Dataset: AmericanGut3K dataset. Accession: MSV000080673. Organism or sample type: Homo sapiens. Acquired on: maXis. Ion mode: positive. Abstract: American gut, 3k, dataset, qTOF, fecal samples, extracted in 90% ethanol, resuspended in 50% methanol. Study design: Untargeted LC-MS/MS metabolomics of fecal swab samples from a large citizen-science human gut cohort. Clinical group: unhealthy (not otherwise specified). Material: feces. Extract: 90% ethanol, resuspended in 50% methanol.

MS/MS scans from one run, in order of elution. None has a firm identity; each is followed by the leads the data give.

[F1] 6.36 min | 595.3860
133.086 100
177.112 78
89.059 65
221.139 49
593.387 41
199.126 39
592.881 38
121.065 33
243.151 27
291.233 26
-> By mass alone: 133.086 C6H13O3+, 121.065 C8H9O+, 89.059 C4H9O2+. No confident formula. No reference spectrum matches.

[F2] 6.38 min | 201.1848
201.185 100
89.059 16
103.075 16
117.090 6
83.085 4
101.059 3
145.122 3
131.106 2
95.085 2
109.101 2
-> Ion C12H25O2+, likely [M+H]+ of C12H24O2; structure open. Class: Fatty Acyls.
Annotated peaks: 83.085 C6H11+ | 95.085 C7H11+ | 101.059 C5H9O2+ | 103.075 C5H11O2+ (loss of C7H14) | 109.101 C8H13+ (loss of C4H12O2) | 117.090 C6H13O2+ (loss of C6H12) | 131.106 C7H15O2+ (loss of C5H10) | 145.122 C8H17O2+ (loss of C4H8) | 201.185 precursor
Possible structures for C12H24O2 [M+H]+ (probability): Dodecanoic acid, CCCCCCCCCCCC(=O)O 0.30 | not listed 0.70

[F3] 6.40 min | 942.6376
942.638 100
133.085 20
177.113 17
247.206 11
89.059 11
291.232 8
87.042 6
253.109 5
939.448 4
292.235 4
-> By mass alone: 133.085 C6H13O3+, 89.059 C4H9O2+. No confident formula. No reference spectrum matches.

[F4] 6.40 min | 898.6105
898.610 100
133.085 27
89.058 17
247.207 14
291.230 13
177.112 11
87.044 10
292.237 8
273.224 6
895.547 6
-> Best ion formula, uncertain: C45H88NO16+. A better scan would help confirm this.

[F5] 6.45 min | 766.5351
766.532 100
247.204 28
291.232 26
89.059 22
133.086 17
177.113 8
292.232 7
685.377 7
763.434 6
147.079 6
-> Best ion formula, uncertain: C39H76NO13+.
Annotated peaks: 89.059 C4H9O2+ | 133.086 C6H13O3+ | 247.204 C17H27O+ | 766.532 precursor
Possible structures for C39H72O13 [M+NH4]+ (probability): CCCCCCCCCc1ccc(OCCOCCOCCOCCOCCOCCOCCOCCOCCOCCOCCOCCO)cc1 0.48 | not listed 0.52

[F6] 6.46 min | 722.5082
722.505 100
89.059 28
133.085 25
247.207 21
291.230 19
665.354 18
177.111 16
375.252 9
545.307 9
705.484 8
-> Tentatively CCCCCCCCCc1ccc(OCCOCCOCCOCCOCCOCCOCCOCCOCCOCCOCCO)cc1 or a related isomer (C37H68O12, [M+NH4]+).

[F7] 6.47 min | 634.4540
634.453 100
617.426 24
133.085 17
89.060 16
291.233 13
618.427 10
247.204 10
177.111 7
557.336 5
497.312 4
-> [M+NH4]+ of C33H60O10; best candidate, uncertain: Nonoxynol-9, CCCCCCCCCc1ccc(OCCOCCOCCOCCOCCOCCOCCOCCOCCO)cc1. Class: Phenol ethers.
Annotated peaks: 89.060 C4H9O2+ | 133.085 C6H13O3+ | 177.111 C8H17O4+ | 247.204 C17H27O+ | 617.426 C33H61O10+ (loss of NH3) | 634.453 precursor
Possible structures for C33H60O10 [M+NH4]+ (probability): Nonoxynol-9, CCCCCCCCCc1ccc(OCCOCCOCCOCCOCCOCCOCCOCCOCCO)cc1 0.51 | CCC(C)CCC(CC)c1ccc(OCCOCCOCCOCCOCCOCCOCCOCCOCCO)cc1 0.07 | CCC(C)CC(C)(CC)c1ccc(OCCOCCOCCOCCOCCOCCOCCOCCOCCO)cc1 0.06 | CCCCCCC(C)(C)c1ccc(OCCOCCOCCOCCOCCOCCOCCOCCOCCO)cc1 0.05 | not listed 0.31

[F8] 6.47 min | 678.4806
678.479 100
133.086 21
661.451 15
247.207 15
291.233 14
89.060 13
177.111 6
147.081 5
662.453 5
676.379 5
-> Ion C35H68NO11+, likely [M+NH4]+ of C35H64O11; structure open. A better scan would help confirm this.
Annotated peaks: 89.060 C4H9O2+ | 133.086 C6H13O3+ | 147.081 C10H11O+ | 177.111 C8H17O4+ | 661.451 C35H65O11+ (loss of NH3) | 678.479 precursor
Possible structures for C35H64O11 [M+NH4]+ (probability): CCCCCCCCCc1ccc(OCCOCCOCCOCCOCCOCCOCCOCCOCCOCCO)cc1 0.35 | CC(C)CCCCCCc1ccc(OCCOCCOCCOCCOCCOCCOCCOCCOCCOCCO)cc1 0.06 | CCCCCCCCCc1ccccc1OCCOCCOCCOCCOCCOCCOCCOCCOCCOCCO 0.05 | not listed 0.54

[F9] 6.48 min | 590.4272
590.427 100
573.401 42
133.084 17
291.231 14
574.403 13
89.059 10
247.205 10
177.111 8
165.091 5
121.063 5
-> Ion formula C31H60NO9+; adduct and structure open. A better scan would help confirm this.

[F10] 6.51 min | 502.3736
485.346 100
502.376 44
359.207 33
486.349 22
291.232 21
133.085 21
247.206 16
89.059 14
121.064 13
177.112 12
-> Ion C27H52NO7+, likely [M+NH4]+ of C27H48O7; structure open. Class: Benzene and substituted derivatives.
Annotated peaks: 121.064 C8H9O+ | 485.346 C27H49O7+ (loss of NH3) | 502.376 precursor
Possible structures for C27H48O7 [M+NH4]+ (probability): CCCCCCC(C)(C)c1ccc(OCCOCCOCCOCCOCCOCCO)cc1 0.13 | CCCCCCCCCc1ccc(OCCOCCOCCOCCOCCOCCO)cc1 0.12 | not listed 0.75

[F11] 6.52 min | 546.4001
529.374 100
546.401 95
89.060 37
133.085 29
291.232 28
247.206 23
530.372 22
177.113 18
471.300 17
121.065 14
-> Tentatively CCCCCCCCCc1ccc(OCCOCCOCCOCCOCCOCCOCCO)cc1 or a related isomer (C29H52O8, [M+NH4]+).
Annotated peaks: 121.065 C8H9O+ | 247.206 C17H27O+ | 291.232 C19H31O2+ | 529.374 C29H53O8+ (loss of NH3) | 546.401 precursor
Possible structures for C29H52O8 [M+NH4]+ (probability): CCCCCCC(C)(C)c1ccc(OCCOCCOCCOCCOCCOCCOCCO)cc1 0.21 | CCCCCCCCCc1ccc(OCCOCCOCCOCCOCCOCCOCCO)cc1 0.12 | not listed 0.67

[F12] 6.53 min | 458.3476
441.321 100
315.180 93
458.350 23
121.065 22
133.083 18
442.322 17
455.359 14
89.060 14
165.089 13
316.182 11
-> Ion C25H48NO6+, likely [M+NH4]+ of C25H44O6; structure open. A better scan would help confirm this.
Annotated peaks: 121.065 C8H9O+ | 315.180 C16H27O6+ | 441.321 C25H45O6+ (loss of NH3) | 458.350 precursor
Possible structures for C25H44O6 [M+NH4]+ (probability): CCCCCCC(C)(C)c1ccc(OCCOCCOCCOCCOCCO)cc1 0.37 | CCCCCCCCCc1ccc(OCCOCCOCCOCCOCCO)cc1 0.05 | CCCCCC(C)(CC)c1ccc(OCCOCCOCCOCCOCCO)cc1 0.03 | not listed 0.55

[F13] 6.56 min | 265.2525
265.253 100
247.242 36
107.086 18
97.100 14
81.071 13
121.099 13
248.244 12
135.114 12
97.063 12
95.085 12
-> Ion formula C18H33O+; adduct and structure open.

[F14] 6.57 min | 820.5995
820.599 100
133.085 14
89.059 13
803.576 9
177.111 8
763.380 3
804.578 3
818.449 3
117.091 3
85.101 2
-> Tentatively CCCCCCCCCCCCOCCOCCOCCOCCOCCOCCOCCOCCOCCOCCOCCOCCOCCOCCO or a related isomer (C40H82O15, [M+NH4]+). Class: Organooxygen compounds. A better scan would help confirm this.
Annotated peaks: 85.101 C6H13+ | 89.059 C4H9O2+ | 117.091 C6H13O2+ | 133.085 C6H13O3+ | 177.111 C8H17O4+ | 820.599 precursor
Possible structures for C40H82O15 [M+NH4]+ (probability): CCCCCCCCCCCCOCCOCCOCCOCCOCCOCCOCCOCCOCCOCCOCCOCCOCCOCCO 0.51 | not listed 0.49

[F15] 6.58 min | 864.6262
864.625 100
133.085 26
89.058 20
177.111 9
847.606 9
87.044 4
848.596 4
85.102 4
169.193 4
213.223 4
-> Best ion formula, uncertain: C42H90NO16+. A better scan would help confirm this.

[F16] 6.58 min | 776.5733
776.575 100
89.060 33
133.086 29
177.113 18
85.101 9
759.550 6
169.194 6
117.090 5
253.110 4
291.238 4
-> By mass alone: 169.194 C12H25+, 133.086 C6H13O3+, 89.060 C4H9O2+, 85.101 C6H13+. No confident formula. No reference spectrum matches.

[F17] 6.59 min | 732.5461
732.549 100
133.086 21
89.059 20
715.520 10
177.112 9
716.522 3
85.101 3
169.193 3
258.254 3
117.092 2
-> Tentatively CCCCCCCCCCCCOCCOCCOCCOCCOCCOCCOCCOCCOCCOCCOCCOCCO or a related isomer (C36H74O13, [M+NH4]+). Class: Organooxygen compounds.
Annotated peaks: 85.101 C6H13+ | 89.059 C4H9O2+ | 133.086 C6H13O3+ | 177.112 C8H17O4+ | 715.520 C36H75O13+ (loss of NH3) | 732.549 precursor
Possible structures for C36H74O13 [M+NH4]+ (probability): CCCCCCCCCCCCOCCOCCOCCOCCOCCOCCOCCOCCOCCOCCOCCOCCO 0.42 | not listed 0.58

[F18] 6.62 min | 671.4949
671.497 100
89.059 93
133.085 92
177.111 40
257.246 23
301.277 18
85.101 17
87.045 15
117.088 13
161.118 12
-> By mass alone: 89.059 C4H9O2+, 85.101 C6H13+. No confident formula. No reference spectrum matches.

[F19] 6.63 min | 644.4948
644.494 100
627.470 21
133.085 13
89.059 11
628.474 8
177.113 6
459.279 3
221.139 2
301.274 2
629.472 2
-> Best ion formula, uncertain: C32H70NO11+. A better scan would help confirm this.
Annotated peaks: 89.059 C4H9O2+ | 133.085 C6H13O3+ | 177.113 C8H17O4+ | 301.274 C18H37O3+ | 459.279 C20H43O11+ | 644.494 precursor

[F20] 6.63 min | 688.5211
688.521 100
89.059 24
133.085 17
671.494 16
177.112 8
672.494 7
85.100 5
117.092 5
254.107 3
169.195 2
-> Ion C34H74NO12+, likely [M+NH4]+ of C34H70O12; structure open. Class: Organooxygen compounds.
Annotated peaks: 85.100 C6H13+ | 89.059 C4H9O2+ | 133.085 C6H13O3+ | 169.195 C12H25+ | 177.112 C8H17O4+ | 671.494 C34H71O12+ (loss of NH3) | 688.521 precursor
Possible structures for C34H70O12 [M+NH4]+ (probability): CCCCCCCCCCCCOCCOCCOCCOCCOCCOCCOCCOCCOCCOCCOCCO 0.48 | not listed 0.52

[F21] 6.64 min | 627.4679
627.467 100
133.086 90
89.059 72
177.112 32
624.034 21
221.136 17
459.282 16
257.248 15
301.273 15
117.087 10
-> Tentatively CCCCCCCCCCCCOCCOCCOCCOCCOCCOCCOCCOCCOCCOCCO or a related isomer (C32H66O11, [M+H]+). Class: Organooxygen compounds. A better scan would help confirm this.
Annotated peaks: 89.059 C4H9O2+ | 133.086 C6H13O3+ | 177.112 C8H17O4+ | 301.273 C18H37O3+ | 627.467 precursor
Possible structures for C32H66O11 [M+H]+ (probability): CCCCCCCCCCCCOCCOCCOCCOCCOCCOCCOCCOCCOCCOCCO 0.34 | not listed 0.66

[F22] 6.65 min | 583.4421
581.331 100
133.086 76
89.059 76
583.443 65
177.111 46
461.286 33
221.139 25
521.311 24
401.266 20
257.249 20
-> Ion formula C30H63O10+; adduct and structure open. This ion alone may not settle the call.

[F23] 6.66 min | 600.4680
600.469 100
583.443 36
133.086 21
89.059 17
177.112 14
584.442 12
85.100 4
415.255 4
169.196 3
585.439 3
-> Ion formula C30H66NO10+; adduct and structure open. A better scan would help confirm this.
Annotated peaks: 85.100 C6H13+ | 89.059 C4H9O2+ | 133.086 C6H13O3+ | 169.196 C12H25+ | 177.112 C8H17O4+ | 600.469 precursor

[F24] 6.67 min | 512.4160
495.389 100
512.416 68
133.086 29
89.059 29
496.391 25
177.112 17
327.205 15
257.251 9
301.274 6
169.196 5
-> Tentatively Dodecylheptaglycol, CCCCCCCCCCCCOCCOCCOCCOCCOCCOCCOCCO or a related isomer (C26H54O8, [M+NH4]+).
Annotated peaks: 89.059 C4H9O2+ | 133.086 C6H13O3+ | 177.112 C8H17O4+ | 495.389 C26H55O8+ (loss of NH3) | 512.416 precursor
Possible structures for C26H54O8 [M+NH4]+ (probability): Dodecylheptaglycol, CCCCCCCCCCCCOCCOCCOCCOCCOCCOCCOCCO 0.69 | not listed 0.31

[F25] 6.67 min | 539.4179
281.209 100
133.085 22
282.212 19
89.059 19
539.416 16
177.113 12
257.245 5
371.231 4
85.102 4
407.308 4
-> Best ion formula, uncertain: C28H59O9+. A better scan would help confirm this.

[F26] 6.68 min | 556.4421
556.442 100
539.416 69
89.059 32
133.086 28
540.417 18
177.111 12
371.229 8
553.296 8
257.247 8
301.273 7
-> Ion formula C28H62NO9+; adduct and structure open.

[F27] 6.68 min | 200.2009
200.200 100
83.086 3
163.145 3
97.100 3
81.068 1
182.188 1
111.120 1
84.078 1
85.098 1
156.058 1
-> Ion formula C12H26NO+; adduct and structure open.

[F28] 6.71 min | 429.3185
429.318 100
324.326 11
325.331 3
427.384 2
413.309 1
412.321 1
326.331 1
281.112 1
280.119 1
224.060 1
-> Best ion formula, uncertain: C22H46NaO6+. This ion alone may not settle the call.

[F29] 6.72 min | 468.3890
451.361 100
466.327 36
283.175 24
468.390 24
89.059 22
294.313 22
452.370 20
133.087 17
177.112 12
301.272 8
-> Tentatively Hexaethylene glycol monododecyl ether, CCCCCCCCCCCCOCCOCCOCCOCCOCCOCCO or a related isomer (C24H50O7, [M+NH4]+). Class: Organooxygen compounds.
Annotated peaks: 283.175 C12H27O7+ | 451.361 C24H51O7+ (loss of NH3) | 468.390 precursor
Possible structures for C24H50O7 [M+NH4]+ (probability): Hexaethylene glycol monododecyl ether, CCCCCCCCCCCCOCCOCCOCCOCCOCCOCCO 0.67 | not listed 0.33

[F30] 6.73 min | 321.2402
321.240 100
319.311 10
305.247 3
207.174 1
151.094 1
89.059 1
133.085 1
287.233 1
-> Best ion formula, uncertain: C18H34NaO3+. A better scan would help confirm this.
